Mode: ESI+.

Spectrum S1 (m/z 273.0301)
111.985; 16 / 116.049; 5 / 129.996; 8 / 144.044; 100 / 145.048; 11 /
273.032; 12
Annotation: [M+H]+ of C13H8N2O3S, probably Indolokine A5, O=C(O)c1csc(C(=O)c2c[nH]c3ccccc23)n1. Class: Indoles and derivatives. Observed at 450 s.
Candidates for C13H8N2O3S [M+H]+, with the chance of each: Indolokine A5, O=C(O)c1csc(C(=O)c2c[nH]c3ccccc23)n1 (0.74); 1H-indole-3-carbonyl 1,3-thiazole-4-carboxylate, O=C(OC(=O)c1c[nH]c2ccccc12)c1cscn1 (0.03); other (0.23)
Assigned peaks: 273.032 C13H9N2O3S+ precursor; 144.044 C9H6NO+ (piece *C(=O)c1c[nH]c2ccccc12); 129.996 C4H4NO2S+ (piece *c1nc(C(=O)O)cs1); 116.049 C8H6N+ (piece *c1c[nH]c2ccccc12); 111.985 C4H2NOS+ (loss of C9H7NO2)

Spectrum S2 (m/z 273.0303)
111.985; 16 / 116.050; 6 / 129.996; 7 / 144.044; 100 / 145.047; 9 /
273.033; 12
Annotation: [M+H]+ of C13H8N2O3S, probably Indolokine A5, O=C(O)c1csc(C(=O)c2c[nH]c3ccccc23)n1. Class: Indoles and derivatives. Observed at 451 s.
Candidates for C13H8N2O3S [M+H]+, with the chance of each: Indolokine A5, O=C(O)c1csc(C(=O)c2c[nH]c3ccccc23)n1 (0.74); 1H-indole-3-carbonyl 1,3-thiazole-4-carboxylate, O=C(OC(=O)c1c[nH]c2ccccc12)c1cscn1 (0.03); other (0.23)
Assigned peaks: 273.033 C13H9N2O3S+ precursor; 144.044 C9H6NO+ (piece *C(=O)c1c[nH]c2ccccc12); 129.996 C4H4NO2S+ (piece *c1nc(C(=O)O)cs1); 116.050 C8H6N+ (piece *c1c[nH]c2ccccc12); 111.985 C4H2NOS+ (loss of C9H7NO2)

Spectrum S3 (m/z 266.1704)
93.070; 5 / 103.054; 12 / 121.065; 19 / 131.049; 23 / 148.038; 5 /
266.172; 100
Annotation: Ion C13H25NNaO3+, likely [M+Na]+ of C13H25NO3; structure open. Another ion of the same compound would help confirm this. Observed at 456 s.
Assigned peaks: 266.172 C13H25NNaO3+ precursor; 121.065 C8H9O+ (loss of C5H16NNaO2); 103.054 C8H7+ (loss of C5H18NNaO3); 93.070 C7H9+ (loss of C6H16NNaO3)

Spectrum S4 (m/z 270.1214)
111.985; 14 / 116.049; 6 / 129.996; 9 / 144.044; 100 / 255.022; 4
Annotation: Best ion formula, uncertain: C15H16N3O2+. Observed at 446 s.
Candidates for C15H15N3O2 [M+H]+, with the chance of each: COC1(c2noc(-c3ccc(C#N)cc3C)n2)CCC1 (0.06); COC(c1noc(-c2ccc(C#N)cc2C)n1)C1CC1 (0.04); other (0.90)
Assigned peaks: 144.044 C9H6NO+ (loss of C6H10N2O); 116.049 C8H6N+ (loss of C7H10N2O2)

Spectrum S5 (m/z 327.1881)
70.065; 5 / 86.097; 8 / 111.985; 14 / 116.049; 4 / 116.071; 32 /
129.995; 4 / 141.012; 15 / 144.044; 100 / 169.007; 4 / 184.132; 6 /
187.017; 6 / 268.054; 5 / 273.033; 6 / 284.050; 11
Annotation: Ion C16H27N2O5+, likely [M+H]+ of C16H26N2O5; structure open. Class: Carboxylic acids and derivatives. This scan alone may not settle the call. Observed at 445 s.
Assigned peaks: 144.044 C9H6NO+ (loss of C7H21NO4); 116.071 C5H10NO2+; 86.097 C5H12N+; 70.065 C4H8N+

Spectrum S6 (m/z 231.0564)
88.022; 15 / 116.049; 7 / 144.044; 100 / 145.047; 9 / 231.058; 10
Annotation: Tentatively 3-(4,5-dihydro-1,3-thiazole-2-carbonyl)-1H-indole, O=C(C1=NCCS1)c1c[nH]c2ccccc12 (C12H10N2OS, [M+H]+). Class: Indoles and derivatives. Observed at 443 s.
Candidates for C12H10N2OS [M+H]+, with the chance of each: 3-(4,5-dihydro-1,3-thiazole-2-carbonyl)-1H-indole, O=C(C1=NCCS1)c1c[nH]c2ccccc12 (0.56); other (0.44)
Assigned peaks: 231.058 C12H11N2OS+ precursor; 144.044 C9H6NO+ (loss of C3H5NS); 116.049 C8H6N+ (loss of C4H5NOS); 88.022 C3H6NS+ (loss of C9H5NO)

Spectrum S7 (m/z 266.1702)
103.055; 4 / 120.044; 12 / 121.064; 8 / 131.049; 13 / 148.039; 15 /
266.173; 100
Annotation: Ion formula C13H25NNaO3+; adduct and structure open. Another ion of the same compound would help confirm this. Observed at 457 s.

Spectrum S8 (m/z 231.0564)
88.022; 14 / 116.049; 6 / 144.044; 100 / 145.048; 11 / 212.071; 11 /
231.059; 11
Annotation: Tentatively 3-(4,5-dihydro-1,3-thiazole-2-carbonyl)-1H-indole, O=C(C1=NCCS1)c1c[nH]c2ccccc12 (C12H10N2OS, [M+H]+). Class: Indoles and derivatives. Observed at 455 s.
Candidates for C12H10N2OS [M+H]+, with the chance of each: 3-(4,5-dihydro-1,3-thiazole-2-carbonyl)-1H-indole, O=C(C1=NCCS1)c1c[nH]c2ccccc12 (0.56); other (0.44)
Assigned peaks: 231.059 C12H11N2OS+ precursor; 144.044 C9H6NO+ (loss of C3H5NS); 116.049 C8H6N+ (loss of C4H5NOS); 88.022 C3H6NS+ (loss of C9H5NO)

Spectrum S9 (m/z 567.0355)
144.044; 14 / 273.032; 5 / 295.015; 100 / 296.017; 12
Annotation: Tentatively Indolokine A5, O=C(O)c1csc(C(=O)c2c[nH]c3ccccc23)n1 (C13H8N2O3S, [2M+Na]+). Class: Indoles and derivatives. Another ion of the same compound would help confirm this. Observed at 446 s.
Assigned peaks: 144.044 C9H6NO+

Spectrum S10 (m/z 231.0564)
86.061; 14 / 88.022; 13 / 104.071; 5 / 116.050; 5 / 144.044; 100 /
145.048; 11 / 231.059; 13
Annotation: Tentatively 3-(4,5-dihydro-1,3-thiazole-2-carbonyl)-1H-indole, O=C(C1=NCCS1)c1c[nH]c2ccccc12 (C12H10N2OS, [M+H]+). Class: Indoles and derivatives. Observed at 437 s.
Candidates for C12H10N2OS [M+H]+, with the chance of each: 3-(4,5-dihydro-1,3-thiazole-2-carbonyl)-1H-indole, O=C(C1=NCCS1)c1c[nH]c2ccccc12 (0.55); other (0.45)
Assigned peaks: 231.059 C12H11N2OS+ precursor; 144.044 C9H6NO+ (loss of C3H5NS); 116.050 C8H6N+ (loss of C4H5NOS); 88.022 C3H6NS+ (loss of C9H5NO)

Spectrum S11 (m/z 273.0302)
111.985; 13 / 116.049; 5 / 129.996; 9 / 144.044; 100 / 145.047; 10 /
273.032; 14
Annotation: [M+H]+ of C13H8N2O3S, probably Indolokine A5, O=C(O)c1csc(C(=O)c2c[nH]c3ccccc23)n1. Observed at 436 s.
Candidates for C13H8N2O3S [M+H]+, with the chance of each: Indolokine A5, O=C(O)c1csc(C(=O)c2c[nH]c3ccccc23)n1 (0.74); 1H-indole-3-carbonyl 1,3-thiazole-4-carboxylate, O=C(OC(=O)c1c[nH]c2ccccc12)c1cscn1 (0.03); other (0.23)
Assigned peaks: 273.032 C13H9N2O3S+ precursor; 144.044 C9H6NO+ (piece *C(=O)c1c[nH]c2ccccc12); 129.996 C4H4NO2S+ (piece *c1nc(C(=O)O)cs1); 116.049 C8H6N+ (piece *c1c[nH]c2ccccc12); 111.985 C4H2NOS+ (loss of C9H7NO2)

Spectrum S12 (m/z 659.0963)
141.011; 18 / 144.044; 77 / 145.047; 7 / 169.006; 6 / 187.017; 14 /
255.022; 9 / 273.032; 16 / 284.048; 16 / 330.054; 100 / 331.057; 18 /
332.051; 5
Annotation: Ion formula C30H23N6O8S2+; adduct and structure open. Class: Carboxylic acids and derivatives. Observed at 440 s.
Assigned peaks: 187.017 C6H7N2O3S+; 169.006 C6H5N2O2S+; 144.044 C9H6NO+; 141.011 C5H5N2OS+

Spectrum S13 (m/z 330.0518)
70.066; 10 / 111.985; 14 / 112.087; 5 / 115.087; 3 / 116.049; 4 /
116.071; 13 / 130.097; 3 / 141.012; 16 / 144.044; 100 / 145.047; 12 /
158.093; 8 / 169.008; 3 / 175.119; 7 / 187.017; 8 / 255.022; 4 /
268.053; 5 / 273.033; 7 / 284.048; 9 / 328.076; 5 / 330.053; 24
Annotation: [M+H]+ of C15H11N3O4S, probably Indolokine A3, O=C(O)CNC(=O)c1csc(C(=O)c2c[nH]c3ccccc23)n1. Class: Carboxylic acids and derivatives. Observed at 448 s.
Candidates for C15H11N3O4S [M+H]+, with the chance of each: Indolokine A3, O=C(O)CNC(=O)c1csc(C(=O)c2c[nH]c3ccccc23)n1 (0.77); other (0.23)
Assigned peaks: 330.053 C15H12N3O4S+ precursor; 284.048 C14H10N3O2S+ (loss of CH2O2); 273.033 C13H9N2O3S+ (loss of C2H3NO); 268.053 C14H10N3OS+ (loss of CH2O3); 144.044 C9H6NO+ (piece *C(=O)c1c[nH]c2ccccc12); 141.012 C5H5N2OS+ (loss of C10H7NO3); 111.985 C4H2NOS+

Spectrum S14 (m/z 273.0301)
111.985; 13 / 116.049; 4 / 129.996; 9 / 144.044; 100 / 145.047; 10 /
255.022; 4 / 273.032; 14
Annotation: [M+H]+ of C13H8N2O3S, probably Indolokine A5, O=C(O)c1csc(C(=O)c2c[nH]c3ccccc23)n1. Class: Indoles and derivatives. Observed at 433 s.
Candidates for C13H8N2O3S [M+H]+, with the chance of each: Indolokine A5, O=C(O)c1csc(C(=O)c2c[nH]c3ccccc23)n1 (0.74); 1H-indole-3-carbonyl 1,3-thiazole-4-carboxylate, O=C(OC(=O)c1c[nH]c2ccccc12)c1cscn1 (0.03); other (0.23)
Assigned peaks: 273.032 C13H9N2O3S+ precursor; 144.044 C9H6NO+ (piece *C(=O)c1c[nH]c2ccccc12); 129.996 C4H4NO2S+ (piece *c1nc(C(=O)O)cs1); 116.049 C8H6N+ (piece *c1c[nH]c2ccccc12); 111.985 C4H2NOS+ (loss of C9H7NO2)

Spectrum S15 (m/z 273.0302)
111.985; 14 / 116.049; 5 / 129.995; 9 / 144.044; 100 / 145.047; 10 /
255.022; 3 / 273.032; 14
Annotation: [M+H]+ of C13H8N2O3S, probably Indolokine A5, O=C(O)c1csc(C(=O)c2c[nH]c3ccccc23)n1. Observed at 434 s.
Candidates for C13H8N2O3S [M+H]+, with the chance of each: Indolokine A5, O=C(O)c1csc(C(=O)c2c[nH]c3ccccc23)n1 (0.74); 1H-indole-3-carbonyl 1,3-thiazole-4-carboxylate, O=C(OC(=O)c1c[nH]c2ccccc12)c1cscn1 (0.03); other (0.23)
Assigned peaks: 273.032 C13H9N2O3S+ precursor; 144.044 C9H6NO+ (piece *C(=O)c1c[nH]c2ccccc12); 129.995 C4H4NO2S+ (piece *c1nc(C(=O)O)cs1); 116.049 C8H6N+ (piece *c1c[nH]c2ccccc12); 111.985 C4H2NOS+ (loss of C9H7NO2)

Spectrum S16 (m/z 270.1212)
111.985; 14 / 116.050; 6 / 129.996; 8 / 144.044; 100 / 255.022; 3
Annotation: Best ion formula, uncertain: C15H16N3O2+. Observed at 447 s.
Candidates for C15H15N3O2 [M+H]+, with the chance of each: COC1(c2noc(-c3ccc(C#N)cc3C)n2)CCC1 (0.06); COC(c1noc(-c2ccc(C#N)cc2C)n1)C1CC1 (0.04); other (0.90)
Assigned peaks: 144.044 C9H6NO+ (loss of C6H10N2O); 116.050 C8H6N+ (loss of C7H10N2O2)

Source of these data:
Species: Burkholderia
Acquired on: impact
Preparation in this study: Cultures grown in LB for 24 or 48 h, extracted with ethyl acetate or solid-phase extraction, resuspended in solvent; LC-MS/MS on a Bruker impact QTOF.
Sample: medium: LB; extract: ethyl acetate; time: 48 h
Project: Burkholderia trimethoprim LB
